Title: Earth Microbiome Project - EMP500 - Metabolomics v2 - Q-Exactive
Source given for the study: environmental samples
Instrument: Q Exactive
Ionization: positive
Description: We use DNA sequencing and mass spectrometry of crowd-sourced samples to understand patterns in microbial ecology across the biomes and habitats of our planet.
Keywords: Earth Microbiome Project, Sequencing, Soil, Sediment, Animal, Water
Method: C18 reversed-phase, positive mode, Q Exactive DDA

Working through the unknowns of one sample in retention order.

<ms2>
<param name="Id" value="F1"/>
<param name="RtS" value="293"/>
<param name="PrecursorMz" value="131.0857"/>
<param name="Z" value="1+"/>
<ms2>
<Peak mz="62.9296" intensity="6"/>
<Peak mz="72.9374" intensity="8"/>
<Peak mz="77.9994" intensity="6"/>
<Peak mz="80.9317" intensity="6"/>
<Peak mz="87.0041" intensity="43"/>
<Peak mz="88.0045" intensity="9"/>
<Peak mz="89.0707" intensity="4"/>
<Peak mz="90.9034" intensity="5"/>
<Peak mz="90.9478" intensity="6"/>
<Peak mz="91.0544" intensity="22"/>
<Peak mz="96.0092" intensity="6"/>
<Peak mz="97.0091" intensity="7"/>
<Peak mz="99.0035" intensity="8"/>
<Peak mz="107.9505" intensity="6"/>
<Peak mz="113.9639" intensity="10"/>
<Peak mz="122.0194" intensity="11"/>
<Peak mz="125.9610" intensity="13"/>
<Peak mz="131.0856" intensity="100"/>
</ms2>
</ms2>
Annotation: Best ion formula, uncertain: C10H11+.

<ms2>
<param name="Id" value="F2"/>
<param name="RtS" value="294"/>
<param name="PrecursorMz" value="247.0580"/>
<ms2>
<Peak mz="75.0445" intensity="4"/>
<Peak mz="97.1006" intensity="4"/>
<Peak mz="98.9842" intensity="100" assignment="H4O4P+"/>
<Peak mz="114.0244" intensity="3"/>
<Peak mz="124.0870" intensity="94"/>
<Peak mz="148.0878" intensity="4"/>
<Peak mz="149.0604" intensity="6"/>
<Peak mz="155.0106" intensity="5" assignment="C3H8O5P+ loss of C3H8O3"/>
<Peak mz="173.0212" intensity="38" assignment="C3H10O6P+ loss of C3H6O2"/>
</ms2>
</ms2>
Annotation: Tentatively glycero-3-phospho-(1'-glycerol), O=P(O)(OCC(O)CO)OCC(O)CO (C6H15O8P, [M+H]+).
Ranked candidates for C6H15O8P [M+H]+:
- glycero-3-phospho-(1'-glycerol), O=P(O)(OCC(O)CO)OCC(O)CO 0.68
- O=P(O)(OCC(O)CO)OC(CO)CO 0.04
- something else 0.28

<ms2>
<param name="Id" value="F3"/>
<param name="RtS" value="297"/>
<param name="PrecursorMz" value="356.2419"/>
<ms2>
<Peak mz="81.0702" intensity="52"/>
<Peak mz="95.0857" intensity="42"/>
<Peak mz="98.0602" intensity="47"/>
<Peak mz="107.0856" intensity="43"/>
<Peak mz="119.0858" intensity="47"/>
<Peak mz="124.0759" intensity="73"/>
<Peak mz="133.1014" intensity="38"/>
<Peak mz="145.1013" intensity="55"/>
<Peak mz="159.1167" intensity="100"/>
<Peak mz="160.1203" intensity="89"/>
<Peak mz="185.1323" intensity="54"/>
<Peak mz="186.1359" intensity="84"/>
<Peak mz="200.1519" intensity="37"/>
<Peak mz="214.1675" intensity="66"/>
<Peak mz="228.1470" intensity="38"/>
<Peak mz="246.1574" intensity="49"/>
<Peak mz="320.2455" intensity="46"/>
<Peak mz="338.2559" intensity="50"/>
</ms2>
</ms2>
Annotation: Best ion formula, uncertain: C22H31N2O2+. The selected precursor is its M+1 isotope peak.

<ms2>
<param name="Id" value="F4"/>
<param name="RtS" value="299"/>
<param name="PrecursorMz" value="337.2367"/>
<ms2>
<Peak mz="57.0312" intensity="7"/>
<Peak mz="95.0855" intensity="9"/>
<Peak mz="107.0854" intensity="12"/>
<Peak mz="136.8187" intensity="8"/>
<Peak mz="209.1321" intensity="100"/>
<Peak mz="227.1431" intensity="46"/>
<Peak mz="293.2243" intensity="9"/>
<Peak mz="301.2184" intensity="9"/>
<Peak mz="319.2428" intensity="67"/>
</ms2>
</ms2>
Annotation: Best ion formula, uncertain: C20H33O4+. This scan alone may not settle the call. Some main peaks are unassigned, so the spectrum may be mixed.

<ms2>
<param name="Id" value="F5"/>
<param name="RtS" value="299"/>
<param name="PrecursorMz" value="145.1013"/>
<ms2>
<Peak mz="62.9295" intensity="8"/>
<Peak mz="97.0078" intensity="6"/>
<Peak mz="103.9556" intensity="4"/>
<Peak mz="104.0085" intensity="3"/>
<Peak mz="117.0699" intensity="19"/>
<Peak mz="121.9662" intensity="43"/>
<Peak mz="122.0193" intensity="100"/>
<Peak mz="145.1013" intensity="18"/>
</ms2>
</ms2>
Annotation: The ion is C11H13+. This scan alone may not settle the call. Some main peaks are unassigned, so the spectrum may be mixed.

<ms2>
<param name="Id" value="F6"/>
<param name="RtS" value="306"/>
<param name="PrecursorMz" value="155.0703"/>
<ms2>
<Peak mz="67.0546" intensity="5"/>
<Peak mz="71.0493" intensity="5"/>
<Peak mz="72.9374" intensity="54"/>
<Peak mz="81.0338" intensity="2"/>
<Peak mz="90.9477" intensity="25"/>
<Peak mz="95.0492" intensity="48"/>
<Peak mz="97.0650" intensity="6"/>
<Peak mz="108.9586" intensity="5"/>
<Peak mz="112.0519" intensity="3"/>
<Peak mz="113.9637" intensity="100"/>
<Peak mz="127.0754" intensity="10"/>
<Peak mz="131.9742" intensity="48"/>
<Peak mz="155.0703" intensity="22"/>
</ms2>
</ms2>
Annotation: The ion is C8H11O3+. Some main peaks are unassigned, so the spectrum may be mixed.

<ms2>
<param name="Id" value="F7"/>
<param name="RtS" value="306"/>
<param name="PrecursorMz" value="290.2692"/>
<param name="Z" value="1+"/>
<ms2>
<Peak mz="56.0500" intensity="5" assignment="C3H6N+"/>
<Peak mz="57.0704" intensity="5" assignment="C4H9+"/>
<Peak mz="58.0656" intensity="6" assignment="C3H8N+"/>
<Peak mz="60.0449" intensity="1"/>
<Peak mz="71.0858" intensity="2" assignment="C5H11+"/>
<Peak mz="74.0603" intensity="8" assignment="C3H8NO+"/>
<Peak mz="85.1012" intensity="1"/>
<Peak mz="86.0601" intensity="1"/>
<Peak mz="88.0758" intensity="10" assignment="C4H10NO+"/>
<Peak mz="118.0862" intensity="5" assignment="C5H12NO2+"/>
<Peak mz="122.0811" intensity="8" assignment="C4H12NO3+"/>
<Peak mz="242.2479" intensity="44" assignment="C15H32NO+ loss of CH4O2"/>
<Peak mz="272.2589" intensity="3" assignment="C16H34NO2+ loss of H2O"/>
<Peak mz="290.2690" intensity="100" assignment="C16H36NO3+ (precursor)"/>
</ms2>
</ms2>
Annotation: [M+H]+ of C16H35NO3; a weak lead is N,N-bis(2-hydroxyethyl)dodecan-1-amine oxide, CCCCCCCCCCCC[N+]([O-])(CCO)CCO or something close to it. Likely class: Organonitrogen compounds.
Ranked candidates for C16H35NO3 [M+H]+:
- N,N-bis(2-hydroxyethyl)dodecan-1-amine oxide, CCCCCCCCCCCC[N+]([O-])(CCO)CCO 0.47
- something else 0.53

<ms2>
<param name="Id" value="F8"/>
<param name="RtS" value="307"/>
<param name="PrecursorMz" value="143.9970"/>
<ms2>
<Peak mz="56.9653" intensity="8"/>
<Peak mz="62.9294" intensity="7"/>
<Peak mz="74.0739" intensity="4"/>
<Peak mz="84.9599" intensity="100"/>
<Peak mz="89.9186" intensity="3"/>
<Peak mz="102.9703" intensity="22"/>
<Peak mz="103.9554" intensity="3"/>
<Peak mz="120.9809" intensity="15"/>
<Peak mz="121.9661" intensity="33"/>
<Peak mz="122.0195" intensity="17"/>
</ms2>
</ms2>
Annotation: Reads as inorganic or metal-containing ion.

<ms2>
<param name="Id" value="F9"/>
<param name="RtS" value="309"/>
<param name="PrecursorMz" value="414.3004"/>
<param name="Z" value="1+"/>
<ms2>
<Peak mz="76.0396" intensity="37" assignment="C2H6NO2+"/>
<Peak mz="81.0700" intensity="13" assignment="C6H9+"/>
<Peak mz="93.0700" intensity="16" assignment="C7H9+"/>
<Peak mz="95.0855" intensity="12" assignment="C7H11+"/>
<Peak mz="107.0855" intensity="18" assignment="C8H11+"/>
<Peak mz="109.1011" intensity="14" assignment="C8H13+"/>
<Peak mz="133.1010" intensity="12" assignment="C10H13+"/>
<Peak mz="135.1169" intensity="12" assignment="C10H15+"/>
<Peak mz="147.1165" intensity="12" assignment="C11H15+"/>
<Peak mz="158.0811" intensity="14" assignment="C7H12NO3+ (piece *C(C)CCC(=O)NCC(=O)O)"/>
<Peak mz="161.1327" intensity="14" assignment="C12H17+"/>
<Peak mz="201.1636" intensity="15" assignment="C15H21+"/>
<Peak mz="211.1476" intensity="13" assignment="C16H19+"/>
<Peak mz="215.1794" intensity="20" assignment="C16H23+"/>
<Peak mz="229.1581" intensity="12" assignment="C16H21O+"/>
<Peak mz="321.2580" intensity="25" assignment="C24H33+ loss of C2H7NO3"/>
<Peak mz="339.2686" intensity="42" assignment="C24H35O+ loss of C2H5NO2"/>
<Peak mz="414.3004" intensity="100" assignment="C26H40NO3+ (precursor)"/>
</ms2>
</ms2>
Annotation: Likely Glycoursodeoxycholic acid, CC(CCC(=O)NCC(=O)O)C1CCC2C3C(O)CC4CC(O)CCC4(C)C3CCC12C (C26H43NO5, [M+H-2H2O]+). Likely class: Steroids and steroid derivatives.
Ranked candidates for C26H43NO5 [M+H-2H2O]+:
- Glycoursodeoxycholic acid, CC(CCC(=O)NCC(=O)O)C1CCC2C3C(O)CC4CC(O)CCC4(C)C3CCC12C 0.80
- glycodeoxycholic acid, CC(CCC(=O)NCC(=O)O)C1CCC2C3CCC4CC(O)CCC4(C)C3CC(O)C12C 0.03
- Glycohyodeoxycholic acid, CC(CCC(=O)NCC(=O)O)C1CCC2C3CC(O)C4CC(O)CCC4(C)C3CCC12C 0.03
- something else 0.14

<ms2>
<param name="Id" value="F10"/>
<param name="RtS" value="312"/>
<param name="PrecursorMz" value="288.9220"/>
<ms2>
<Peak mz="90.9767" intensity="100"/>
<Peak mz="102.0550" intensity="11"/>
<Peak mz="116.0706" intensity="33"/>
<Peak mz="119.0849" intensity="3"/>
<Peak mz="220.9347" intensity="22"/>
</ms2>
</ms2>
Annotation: Reads as inorganic or metal-containing ion. This scan alone may not settle the call.

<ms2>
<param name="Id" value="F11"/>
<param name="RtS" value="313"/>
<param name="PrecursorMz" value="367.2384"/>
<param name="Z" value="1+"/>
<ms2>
<Peak mz="70.0654" intensity="8" assignment="C4H8N+"/>
<Peak mz="84.0445" intensity="20" assignment="C4H6NO+"/>
<Peak mz="98.0599" intensity="44" assignment="C5H8NO+"/>
<Peak mz="110.0599" intensity="8" assignment="C6H8NO+"/>
<Peak mz="119.0860" intensity="19" assignment="C9H11+"/>
<Peak mz="126.0913" intensity="64" assignment="C7H12NO+"/>
<Peak mz="138.0916" intensity="22" assignment="C8H12NO+"/>
<Peak mz="143.0856" intensity="8" assignment="C11H11+"/>
<Peak mz="145.1010" intensity="37" assignment="C11H13+"/>
<Peak mz="150.0909" intensity="18" assignment="C9H12NO+"/>
<Peak mz="183.1169" intensity="11" assignment="C14H15+"/>
<Peak mz="185.1321" intensity="9" assignment="C14H17+"/>
<Peak mz="197.1333" intensity="9" assignment="C15H17+"/>
<Peak mz="199.1483" intensity="14" assignment="C15H19+"/>
<Peak mz="230.1540" intensity="12" assignment="C15H20NO+"/>
<Peak mz="256.1715" intensity="7"/>
<Peak mz="282.1852" intensity="100" assignment="C19H24NO+ loss of C4H7NO"/>
<Peak mz="367.2387" intensity="27" assignment="C23H31N2O2+ (precursor)"/>
</ms2>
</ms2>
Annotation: Best ion formula, uncertain: C23H31N2O2+.

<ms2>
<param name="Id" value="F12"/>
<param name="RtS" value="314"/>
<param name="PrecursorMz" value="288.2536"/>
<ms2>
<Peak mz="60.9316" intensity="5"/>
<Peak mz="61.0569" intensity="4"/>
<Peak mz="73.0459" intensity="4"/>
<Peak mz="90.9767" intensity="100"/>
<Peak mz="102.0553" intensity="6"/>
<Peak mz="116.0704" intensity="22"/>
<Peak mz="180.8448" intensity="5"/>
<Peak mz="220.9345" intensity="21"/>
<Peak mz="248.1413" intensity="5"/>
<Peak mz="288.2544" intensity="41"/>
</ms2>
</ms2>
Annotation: Best ion formula, uncertain: C16H34NO3+. Some main peaks are unassigned, so the spectrum may be mixed.

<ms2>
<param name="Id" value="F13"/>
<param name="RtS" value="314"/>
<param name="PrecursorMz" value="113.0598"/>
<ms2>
<Peak mz="55.0184" intensity="100" assignment="C3H3O+ loss of C3H6O"/>
<Peak mz="58.0657" intensity="3"/>
<Peak mz="71.9297" intensity="4"/>
<Peak mz="71.9406" intensity="3"/>
<Peak mz="72.9374" intensity="30"/>
<Peak mz="90.9478" intensity="17"/>
<Peak mz="96.0808" intensity="2"/>
<Peak mz="108.9583" intensity="6"/>
<Peak mz="113.0598" intensity="15" assignment="C6H9O2+ (precursor)"/>
</ms2>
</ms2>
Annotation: The ion is C6H9O2+. This scan alone may not settle the call.
Ranked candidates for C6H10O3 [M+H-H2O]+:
- 2-hydroxypropyl prop-2-enoate, C=CC(=O)OCC(C)O 0.08
- 3-hydroxypropyl prop-2-enoate, C=CC(=O)OCCCO 0.03
- something else 0.89

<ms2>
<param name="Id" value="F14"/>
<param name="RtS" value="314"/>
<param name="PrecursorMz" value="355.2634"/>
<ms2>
<Peak mz="86.0602" intensity="30"/>
<Peak mz="95.0855" intensity="10" assignment="C7H11+"/>
<Peak mz="107.0855" intensity="13" assignment="C8H11+"/>
<Peak mz="109.1012" intensity="17" assignment="C8H13+"/>
<Peak mz="119.0856" intensity="19" assignment="C9H11+"/>
<Peak mz="121.1013" intensity="11" assignment="C9H13+"/>
<Peak mz="145.1012" intensity="45" assignment="C11H13+"/>
<Peak mz="147.1169" intensity="19" assignment="C11H15+"/>
<Peak mz="161.1323" intensity="12" assignment="C12H17+"/>
<Peak mz="175.1483" intensity="9" assignment="C13H19+"/>
<Peak mz="199.1478" intensity="13" assignment="C15H19+"/>
<Peak mz="201.1631" intensity="10" assignment="C15H21+"/>
<Peak mz="213.1635" intensity="15" assignment="C16H21+"/>
<Peak mz="215.1792" intensity="15" assignment="C16H23+"/>
<Peak mz="245.1548" intensity="11"/>
<Peak mz="309.2584" intensity="30" assignment="C23H33+ loss of CH2O2"/>
<Peak mz="337.2528" intensity="21" assignment="C24H33O+ loss of H2O"/>
<Peak mz="355.2638" intensity="100" assignment="C24H35O2+ (precursor)"/>
</ms2>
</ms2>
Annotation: Tentatively 12-Ketolithocholic acid, CC(CCC(=O)O)C1CCC2C3CCC4CC(O)CCC4(C)C3CC(=O)C12C (C24H38O4, [M+H-2H2O]+). Likely class: Steroids and steroid derivatives.
Ranked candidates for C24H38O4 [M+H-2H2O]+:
- 12-Ketolithocholic acid, CC(CCC(=O)O)C1CCC2C3CCC4CC(O)CCC4(C)C3CC(=O)C12C 0.68
- something else 0.32

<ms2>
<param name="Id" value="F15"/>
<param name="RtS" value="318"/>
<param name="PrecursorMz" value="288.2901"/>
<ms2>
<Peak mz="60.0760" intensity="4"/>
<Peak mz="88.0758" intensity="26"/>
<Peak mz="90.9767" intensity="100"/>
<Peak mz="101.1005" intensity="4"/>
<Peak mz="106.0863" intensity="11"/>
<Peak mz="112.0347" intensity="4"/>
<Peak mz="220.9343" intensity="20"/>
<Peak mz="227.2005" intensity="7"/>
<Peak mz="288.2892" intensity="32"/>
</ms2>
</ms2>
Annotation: Best ion formula, uncertain: C17H38NO2+. Some main peaks are unassigned, so the spectrum may be mixed.

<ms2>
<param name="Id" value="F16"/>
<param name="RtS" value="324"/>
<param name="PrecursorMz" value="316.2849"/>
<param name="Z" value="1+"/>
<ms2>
<Peak mz="87.0441" intensity="82" assignment="C4H7O2+"/>
<Peak mz="88.0759" intensity="7" assignment="C4H10NO+"/>
<Peak mz="102.0915" intensity="8" assignment="C5H12NO+"/>
<Peak mz="134.9904" intensity="4"/>
<Peak mz="198.8342" intensity="6"/>
<Peak mz="210.8986" intensity="5"/>
<Peak mz="250.7877" intensity="5"/>
<Peak mz="256.2637" intensity="63" assignment="C16H34NO+ loss of C2H4O2"/>
<Peak mz="312.3498" intensity="5"/>
<Peak mz="316.2850" intensity="100" assignment="C18H38NO3+ (precursor)"/>
</ms2>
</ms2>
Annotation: [M+H]+ of C18H37NO3; a weak lead is 2-[dodecyl(2-hydroxyethyl)amino]ethyl acetate, CCCCCCCCCCCCN(CCO)CCOC(C)=O or something close to it.
Ranked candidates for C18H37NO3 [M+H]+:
- 2-[dodecyl(2-hydroxyethyl)amino]ethyl acetate, CCCCCCCCCCCCN(CCO)CCOC(C)=O 0.35
- something else 0.65

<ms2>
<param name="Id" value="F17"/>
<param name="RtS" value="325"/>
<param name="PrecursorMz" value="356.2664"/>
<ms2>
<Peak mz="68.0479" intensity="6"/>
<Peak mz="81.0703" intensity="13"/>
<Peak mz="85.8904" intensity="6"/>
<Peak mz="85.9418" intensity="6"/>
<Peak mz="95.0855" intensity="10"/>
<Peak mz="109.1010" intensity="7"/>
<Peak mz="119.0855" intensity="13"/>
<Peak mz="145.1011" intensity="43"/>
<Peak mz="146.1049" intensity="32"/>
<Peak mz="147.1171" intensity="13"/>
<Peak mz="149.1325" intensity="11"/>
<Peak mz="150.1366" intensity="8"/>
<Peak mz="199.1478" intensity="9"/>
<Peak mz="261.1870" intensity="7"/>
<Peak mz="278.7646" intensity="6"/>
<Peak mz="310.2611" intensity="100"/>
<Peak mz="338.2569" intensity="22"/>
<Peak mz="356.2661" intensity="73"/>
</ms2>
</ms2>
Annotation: Best ion formula, uncertain: C24H35O2+. The selected precursor is its M+1 isotope peak.

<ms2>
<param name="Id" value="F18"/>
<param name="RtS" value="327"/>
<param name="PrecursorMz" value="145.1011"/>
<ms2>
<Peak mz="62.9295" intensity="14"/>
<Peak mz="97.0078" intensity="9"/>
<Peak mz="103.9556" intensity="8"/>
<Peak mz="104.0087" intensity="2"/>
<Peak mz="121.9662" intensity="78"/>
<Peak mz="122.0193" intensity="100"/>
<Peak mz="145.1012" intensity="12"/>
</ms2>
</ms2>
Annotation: Best ion formula, uncertain: C11H13+. This scan alone may not settle the call. Some main peaks are unassigned, so the spectrum may be mixed.

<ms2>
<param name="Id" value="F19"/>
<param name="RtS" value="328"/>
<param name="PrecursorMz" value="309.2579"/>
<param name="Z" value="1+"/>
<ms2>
<Peak mz="81.0700" intensity="6" assignment="C6H9+"/>
<Peak mz="93.0695" intensity="4" assignment="C7H9+"/>
<Peak mz="95.0858" intensity="9" assignment="C7H11+"/>
<Peak mz="105.0701" intensity="5" assignment="C8H9+"/>
<Peak mz="107.0857" intensity="9" assignment="C8H11+"/>
<Peak mz="130.0586" intensity="4"/>
<Peak mz="133.1014" intensity="4" assignment="C10H13+"/>
<Peak mz="145.1013" intensity="39" assignment="C11H13+"/>
<Peak mz="147.1172" intensity="8" assignment="C11H15+"/>
<Peak mz="149.1327" intensity="17" assignment="C11H17+"/>
<Peak mz="159.1168" intensity="5" assignment="C12H15+"/>
<Peak mz="161.1325" intensity="9" assignment="C12H17+"/>
<Peak mz="199.1485" intensity="4" assignment="C15H19+"/>
<Peak mz="201.1641" intensity="11" assignment="C15H21+"/>
<Peak mz="213.1638" intensity="6" assignment="C16H21+ loss of C7H12"/>
<Peak mz="215.1800" intensity="15" assignment="C16H23+ loss of C7H10"/>
<Peak mz="227.1799" intensity="5" assignment="C17H23+ loss of C6H10"/>
<Peak mz="309.2579" intensity="100" assignment="C23H33+ (precursor)"/>
</ms2>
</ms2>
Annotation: Best ion formula, uncertain: C23H33+. This spectrum alone may not be enough to confirm it.

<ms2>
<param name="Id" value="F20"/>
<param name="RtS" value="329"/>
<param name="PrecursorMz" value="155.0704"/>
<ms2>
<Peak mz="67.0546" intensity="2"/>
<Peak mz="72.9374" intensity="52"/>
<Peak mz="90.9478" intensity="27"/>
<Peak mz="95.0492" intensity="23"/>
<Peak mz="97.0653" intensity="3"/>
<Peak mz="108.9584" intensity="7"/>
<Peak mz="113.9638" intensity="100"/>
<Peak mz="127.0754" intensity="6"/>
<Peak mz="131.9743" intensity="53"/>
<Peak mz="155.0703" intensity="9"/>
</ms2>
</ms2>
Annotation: The ion is C8H11O3+. Some main peaks are unassigned, so the spectrum may be mixed.

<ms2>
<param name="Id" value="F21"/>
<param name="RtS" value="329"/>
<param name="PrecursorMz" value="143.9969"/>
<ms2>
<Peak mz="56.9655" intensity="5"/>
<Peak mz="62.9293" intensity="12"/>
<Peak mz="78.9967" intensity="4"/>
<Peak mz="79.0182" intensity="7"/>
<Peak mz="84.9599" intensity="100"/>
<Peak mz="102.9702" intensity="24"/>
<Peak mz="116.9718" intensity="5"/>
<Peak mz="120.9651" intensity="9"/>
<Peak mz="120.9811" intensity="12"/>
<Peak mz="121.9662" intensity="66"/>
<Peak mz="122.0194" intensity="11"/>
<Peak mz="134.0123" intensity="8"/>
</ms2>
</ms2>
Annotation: Reads as inorganic or metal-containing ion.

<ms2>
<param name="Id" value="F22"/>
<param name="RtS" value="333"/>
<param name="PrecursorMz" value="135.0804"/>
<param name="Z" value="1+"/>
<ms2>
<Peak mz="79.0544" intensity="4"/>
<Peak mz="91.0543" intensity="11" assignment="C7H7+ loss of C2H4O"/>
<Peak mz="105.0700" intensity="12" assignment="C8H9+ loss of CH2O"/>
<Peak mz="107.0856" intensity="100" assignment="C8H11+ loss of CO"/>
<Peak mz="109.0648" intensity="8" assignment="C7H9O+ loss of C2H2"/>
<Peak mz="119.0604" intensity="3"/>
<Peak mz="135.0804" intensity="10" assignment="C9H11O+ (precursor)"/>
</ms2>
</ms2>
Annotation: C9H11O+; most likely C9H10O as [M+H]+. No structure assigned. Likely class: Benzene and substituted derivatives.
Ranked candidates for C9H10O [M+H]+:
- 3,4-Dimethylbenzaldehyde, Cc1ccc(C=O)cc1C 0.15
- 2,4-Dimethylbenzaldehyde, Cc1ccc(C=O)c(C)c1 0.07
- 3,5-Dimethylbenzaldehyde, Cc1cc(C)cc(C=O)c1 0.04
- something else 0.74

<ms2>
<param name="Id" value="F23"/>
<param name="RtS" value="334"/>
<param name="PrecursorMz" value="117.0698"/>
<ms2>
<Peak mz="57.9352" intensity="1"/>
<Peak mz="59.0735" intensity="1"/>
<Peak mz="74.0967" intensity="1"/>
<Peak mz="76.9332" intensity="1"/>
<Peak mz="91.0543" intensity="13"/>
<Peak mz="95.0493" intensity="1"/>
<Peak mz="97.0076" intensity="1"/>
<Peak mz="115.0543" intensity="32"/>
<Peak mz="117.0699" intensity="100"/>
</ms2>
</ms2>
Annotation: The ion is C9H9+.

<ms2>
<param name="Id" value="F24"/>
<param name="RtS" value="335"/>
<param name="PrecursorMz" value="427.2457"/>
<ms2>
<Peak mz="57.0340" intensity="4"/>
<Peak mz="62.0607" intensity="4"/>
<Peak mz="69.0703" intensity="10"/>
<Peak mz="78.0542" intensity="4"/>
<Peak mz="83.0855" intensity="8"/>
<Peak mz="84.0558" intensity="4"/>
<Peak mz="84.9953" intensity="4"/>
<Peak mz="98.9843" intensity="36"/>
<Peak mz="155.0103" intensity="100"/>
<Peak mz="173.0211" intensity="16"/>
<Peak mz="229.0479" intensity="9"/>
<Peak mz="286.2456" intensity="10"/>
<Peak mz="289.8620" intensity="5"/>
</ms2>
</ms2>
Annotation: Ranked ion formulas (unconfirmed): C19H40O8P+, score 0.71; C24H36NaO5+, score 0.22. The first would be C19H39O8P as [M+H]+. Assuming C19H40O8P+: peaks explained: 229.0479 C6H14O7P+, 173.0211 C3H10O6P+, 155.0103 C3H8O5P+, 98.9843 H4O4P+, 83.0855 C6H11+, 69.0703 C5H9+.

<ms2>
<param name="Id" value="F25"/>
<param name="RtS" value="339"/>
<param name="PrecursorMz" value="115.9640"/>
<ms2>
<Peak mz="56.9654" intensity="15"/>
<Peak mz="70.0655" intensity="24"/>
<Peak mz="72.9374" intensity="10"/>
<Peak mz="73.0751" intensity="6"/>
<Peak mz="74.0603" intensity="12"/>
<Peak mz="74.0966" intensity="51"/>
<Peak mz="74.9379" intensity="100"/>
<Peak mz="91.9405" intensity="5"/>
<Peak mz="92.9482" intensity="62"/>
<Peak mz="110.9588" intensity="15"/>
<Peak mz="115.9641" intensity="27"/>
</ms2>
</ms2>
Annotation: Reads as inorganic or metal-containing ion.
